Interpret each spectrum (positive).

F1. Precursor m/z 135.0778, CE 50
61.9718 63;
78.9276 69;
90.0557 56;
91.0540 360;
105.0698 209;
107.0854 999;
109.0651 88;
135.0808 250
Likely formula C9H10O ([M+H]+, ion C9H11O+). Elutes at 0.8 min.
Peak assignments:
- m/z 135.0808 precursor
- m/z 109.0651 C7H9O+ (loss of C2H2)
- m/z 107.0854 C8H11+ (loss of CO)
- m/z 105.0698 C8H9+ (loss of CH2O)
- m/z 91.0540 C7H7+ (loss of C2H4O)
Chance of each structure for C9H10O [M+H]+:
- Cinnamic alcohol, OCC=Cc1ccccc1, p=0.26
- 2,4-Dimethylbenzaldehyde, Cc1ccc(C=O)c(C)c1, p=0.11
- 2-but-1-en-3-yn-2-ylpent-2-enal, C#CC(=C)C(C=O)=CCC, p=0.03
- something else, p=0.60

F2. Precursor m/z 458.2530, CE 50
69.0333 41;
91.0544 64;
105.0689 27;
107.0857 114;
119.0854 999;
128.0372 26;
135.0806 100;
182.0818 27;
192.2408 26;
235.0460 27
Fragments with one fitting formula: 135.0806 C9H11O+, 119.0854 C9H11+, 107.0857 C8H11+, 91.0544 C7H7+. The spectrum may be mixed. Elutes at 0.8 min.

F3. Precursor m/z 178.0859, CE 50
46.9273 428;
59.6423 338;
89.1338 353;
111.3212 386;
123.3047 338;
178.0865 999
Composition C10H12NO2+; not identified further. This scan alone may not settle the call. Some main peaks are unassigned, so the spectrum may be mixed. Elutes at 0.8 min.

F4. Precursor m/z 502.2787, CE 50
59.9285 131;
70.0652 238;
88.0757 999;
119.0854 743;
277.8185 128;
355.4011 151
Fragments with one fitting formula: 119.0854 C9H11+, 88.0757 C4H10NO+, 70.0652 C4H8N+. Possible markers: 70.0652 (proline immonium). Formula candidates: C28H40NO7+, score 0.61. Elutes at 0.8 min.

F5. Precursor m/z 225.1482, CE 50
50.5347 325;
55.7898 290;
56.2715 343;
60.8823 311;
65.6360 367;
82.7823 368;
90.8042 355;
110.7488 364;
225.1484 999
Tentative composition C13H21O3+. This ion alone may not settle the call. Some main peaks are unassigned, so the spectrum may be mixed. Elutes at 0.8 min.

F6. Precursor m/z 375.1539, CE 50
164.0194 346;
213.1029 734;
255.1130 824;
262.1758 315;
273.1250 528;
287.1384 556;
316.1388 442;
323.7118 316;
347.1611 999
Tentative composition C19H23N2O6+. Elutes at 0.8 min.

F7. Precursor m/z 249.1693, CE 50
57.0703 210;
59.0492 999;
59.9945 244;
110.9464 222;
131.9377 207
Likely formula C12H24O5 ([M+H]+, ion C12H25O5+). Elutes at 0.9 min.
Peak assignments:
- m/z 59.0492 C3H7O+
- m/z 57.0703 C4H9+
Chance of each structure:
- CCCCOCCOCCOC(C)(C)C(=O)O as [M+H]+ (in silico), p=0.07
- 2,5,8,11,14,17-Hexaoxaoctadecane, COCCOCCOCCOCCOCCOC as [M+H-H2O]+, p=0.04
- something else, p=0.89

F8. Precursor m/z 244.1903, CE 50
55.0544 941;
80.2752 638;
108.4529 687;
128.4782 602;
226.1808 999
Composition C13H26NO3+; not identified further. Elutes at 0.9 min.
Peak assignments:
- m/z 226.1808 C13H24NO2+ (loss of H2O)
- m/z 55.0544 C4H7+

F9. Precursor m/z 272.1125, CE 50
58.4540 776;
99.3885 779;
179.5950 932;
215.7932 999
Tentative composition C12H18NO6+. This scan alone may not settle the call. Some main peaks are unassigned, so the spectrum may be mixed. Elutes at 0.9 min.

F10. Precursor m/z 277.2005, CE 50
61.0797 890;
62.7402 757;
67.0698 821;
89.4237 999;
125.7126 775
Tentative composition C14H29O5+. This ion alone may not settle the call. Some main peaks are unassigned, so the spectrum may be mixed. Elutes at 0.9 min.

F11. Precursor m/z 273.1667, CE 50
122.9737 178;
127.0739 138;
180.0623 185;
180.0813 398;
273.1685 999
Composition C12H26NaO5+; not identified further. This ion alone may not settle the call. Elutes at 0.9 min.

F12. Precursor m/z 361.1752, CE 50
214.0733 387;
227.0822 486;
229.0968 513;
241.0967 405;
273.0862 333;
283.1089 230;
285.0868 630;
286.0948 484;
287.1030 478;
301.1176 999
Likely formula C19H24N2O5 ([M+H]+, ion C19H25N2O5+). This scan alone may not settle the call. The spectrum may be mixed. Elutes at 0.9 min.
Peak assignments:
- m/z 301.1176 C16H17N2O4+ (loss of C3H8O)
- m/z 287.1030 C15H15N2O4+ (loss of C4H10O)
- m/z 286.0948 C15H14N2O4+•
- m/z 273.0862 C14H13N2O4+ (loss of C5H12O)
- m/z 241.0967 C14H13N2O2+
- m/z 229.0968 C13H13N2O2+
- m/z 227.0822 C13H11N2O2+
- m/z 214.0733 C12H10N2O2+•

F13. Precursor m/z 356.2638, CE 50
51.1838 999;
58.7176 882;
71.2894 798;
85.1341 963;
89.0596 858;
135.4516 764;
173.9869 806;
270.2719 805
Tentative composition C16H38NO7+. This scan alone may not settle the call. Some main peaks are unassigned, so the spectrum may be mixed. The spectrum may be mixed. Elutes at 0.9 min.

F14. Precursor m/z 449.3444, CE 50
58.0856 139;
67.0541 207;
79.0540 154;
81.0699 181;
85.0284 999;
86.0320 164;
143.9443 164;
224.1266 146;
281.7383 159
Tentative composition C27H46NO4+. The selected precursor is its M+1 isotope peak. Elutes at 0.9 min.

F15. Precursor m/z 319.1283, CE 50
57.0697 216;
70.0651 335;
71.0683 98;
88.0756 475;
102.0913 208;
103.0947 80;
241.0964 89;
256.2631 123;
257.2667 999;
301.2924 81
Composition C16H19N2O5+; not identified further. This ion alone may not settle the call. The spectrum may be mixed. Elutes at 0.9 min.
Peak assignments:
- m/z 241.0964 C14H13N2O2+ (loss of C2H6O3)
- m/z 102.0913 C5H12NO+
- m/z 88.0756 C4H10NO+
- m/z 70.0651 C4H8N+
- m/z 57.0697 C4H9+

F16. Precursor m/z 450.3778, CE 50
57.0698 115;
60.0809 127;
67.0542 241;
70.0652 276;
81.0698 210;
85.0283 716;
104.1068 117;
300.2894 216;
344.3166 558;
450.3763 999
Tentative composition C24H52NO6+. The spectrum may be mixed. Elutes at 0.9 min.
Peak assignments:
- m/z 450.3763 precursor
- m/z 300.2894 C18H38NO2+
- m/z 104.1068 C5H14NO+
- m/z 85.0283 C4H5O2+
- m/z 81.0698 C6H9+
- m/z 70.0652 C4H8N+
- m/z 67.0542 C5H7+
- m/z 60.0809 C3H10N+
- m/z 57.0698 C4H9+
Chance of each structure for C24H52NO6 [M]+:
- CCCCCCCCCCCC[N+](CCOCCO)(CCOCCO)CCOCCO (in silico), p=0.14
- something else, p=0.86

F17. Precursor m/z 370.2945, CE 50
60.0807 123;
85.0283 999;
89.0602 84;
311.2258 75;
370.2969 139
Likely formula C21H40NO4 ([M]+, ion C21H40NO4+). Elutes at 0.9 min.
Peak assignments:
- m/z 370.2969 precursor
- m/z 85.0283 C4H5O2+
- m/z 60.0807 C3H10N+

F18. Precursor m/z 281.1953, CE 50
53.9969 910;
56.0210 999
Tentative composition C13H29O6+. This scan alone may not settle the call. The spectrum may be mixed. Elutes at 0.9 min.

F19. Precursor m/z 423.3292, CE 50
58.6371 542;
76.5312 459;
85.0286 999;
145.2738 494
Composition C25H44NO4+; not identified further. The selected precursor is its M+1 isotope peak. The spectrum may be mixed. Elutes at 0.9 min.

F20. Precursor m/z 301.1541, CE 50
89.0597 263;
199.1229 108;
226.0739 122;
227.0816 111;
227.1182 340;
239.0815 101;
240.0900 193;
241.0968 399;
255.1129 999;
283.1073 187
Likely formula C17H20N2O3 ([M+H]+, ion C17H21N2O3+). The spectrum may be mixed. Elutes at 0.9 min.
Peak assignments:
- m/z 255.1129 C15H15N2O2+ (loss of C2H6O)
- m/z 241.0968 C14H13N2O2+ (loss of C3H8O)
- m/z 240.0900 C14H12N2O2+•
- m/z 239.0815 C14H11N2O2+ (loss of C3H10O)
- m/z 227.1182 C14H15N2O+ (loss of C3H6O2)
- m/z 227.0816 C13H11N2O2+ (loss of C4H10O)
- m/z 226.0739 C13H10N2O2+•
- m/z 199.1229 C13H15N2+

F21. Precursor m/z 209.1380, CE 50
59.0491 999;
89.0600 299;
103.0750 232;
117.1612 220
[M+H]+ of C9H20O5, probably COCCOCCOCCOCCO. Elutes at 0.9 min.
Peak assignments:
- m/z 103.0750 C5H11O2+
- m/z 89.0600 C4H9O2+
- m/z 59.0491 C3H7O+
Chance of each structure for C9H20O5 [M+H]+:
- COCCOCCOCCOCCO, p=0.79
- something else, p=0.21

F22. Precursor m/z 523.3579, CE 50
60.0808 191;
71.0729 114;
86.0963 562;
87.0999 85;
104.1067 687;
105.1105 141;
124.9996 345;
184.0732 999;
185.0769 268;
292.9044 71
Composition C26H53NO7P+; not identified further. Class: Glycerophospholipids. The selected precursor is its M+1 isotope peak. Elutes at 1.0 min.

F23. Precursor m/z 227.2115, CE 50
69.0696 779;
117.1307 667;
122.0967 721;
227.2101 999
Tentative composition C13H27N2O+. The spectrum may be mixed. Elutes at 1.0 min.
Peak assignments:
- m/z 227.2101 precursor
- m/z 122.0967 C8H12N+
- m/z 69.0696 C5H9+

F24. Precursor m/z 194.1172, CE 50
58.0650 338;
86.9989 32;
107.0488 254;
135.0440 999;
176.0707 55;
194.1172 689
Losses from the precursor: C3H9N to 135.0440. Fragments with one fitting formula: 107.0488 C7H7O+, 58.0650 C3H8N+. Elutes at 1.0 min.

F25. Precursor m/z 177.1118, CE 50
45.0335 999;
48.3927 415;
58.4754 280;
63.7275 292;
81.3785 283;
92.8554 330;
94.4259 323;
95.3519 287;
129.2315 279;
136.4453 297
Composition C8H17O4+; not identified further. This scan alone may not settle the call. Some main peaks are unassigned, so the spectrum may be mixed. Elutes at 1.0 min.

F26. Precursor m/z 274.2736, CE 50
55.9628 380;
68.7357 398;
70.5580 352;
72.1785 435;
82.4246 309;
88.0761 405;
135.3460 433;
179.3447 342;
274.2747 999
Composition C16H36NO2+; not identified further. This scan alone may not settle the call. Some main peaks are unassigned, so the spectrum may be mixed. Elutes at 1.0 min.

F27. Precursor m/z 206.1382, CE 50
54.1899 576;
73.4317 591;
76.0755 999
Composition C9H20NO4+; not identified further. This scan alone may not settle the call. Some main peaks are unassigned, so the spectrum may be mixed. Elutes at 1.0 min.

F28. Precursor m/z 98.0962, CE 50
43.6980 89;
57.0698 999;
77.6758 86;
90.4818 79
Composition C6H12N+; not identified further. This scan alone may not settle the call. Elutes at 1.1 min.
Peak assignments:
- m/z 57.0698 C4H9+ (loss of C2H3N)

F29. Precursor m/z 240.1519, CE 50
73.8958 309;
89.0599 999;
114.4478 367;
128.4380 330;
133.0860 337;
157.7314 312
Likely formula C10H22O6 ([M+H]+, ion C10H23O6+). The selected precursor is its M+1 isotope peak. The spectrum may be mixed. Elutes at 1.1 min.

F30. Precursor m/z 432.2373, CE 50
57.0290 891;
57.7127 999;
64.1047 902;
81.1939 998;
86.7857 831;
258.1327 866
Composition C24H34NO6+; not identified further. This ion alone may not settle the call. Some main peaks are unassigned, so the spectrum may be mixed. Elutes at 1.1 min.

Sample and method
Species: Homo sapiens (uninfected)
Instrument: Thermo Orbitrap Exploris 240
Health: uninfected
Time: 8 h
Dose: 41 µM
Material: red blood cells
Sample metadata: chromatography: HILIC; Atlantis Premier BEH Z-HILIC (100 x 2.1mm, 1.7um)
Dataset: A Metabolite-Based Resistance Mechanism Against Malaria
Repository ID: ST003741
